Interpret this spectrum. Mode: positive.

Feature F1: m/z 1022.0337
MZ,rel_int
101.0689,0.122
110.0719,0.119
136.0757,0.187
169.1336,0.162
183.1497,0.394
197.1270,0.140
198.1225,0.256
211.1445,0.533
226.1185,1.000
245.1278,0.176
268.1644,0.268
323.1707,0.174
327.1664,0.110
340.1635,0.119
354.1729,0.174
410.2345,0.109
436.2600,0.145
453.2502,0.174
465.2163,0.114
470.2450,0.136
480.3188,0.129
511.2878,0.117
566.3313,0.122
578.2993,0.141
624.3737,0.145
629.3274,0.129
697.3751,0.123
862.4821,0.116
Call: By mass alone: 169.1336 C9H17N2O+, 136.0757 C8H10NO+. Commonly read as 136.0757 (tyrosine immonium), though other structures fit. Eluted at 300 s.

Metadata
Organism: Homo sapiens
Acquired on: maXis
Method: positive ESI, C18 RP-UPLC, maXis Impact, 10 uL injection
Material: breast milk
Clinical group: healthy
Extract: methanol-water (4:1)
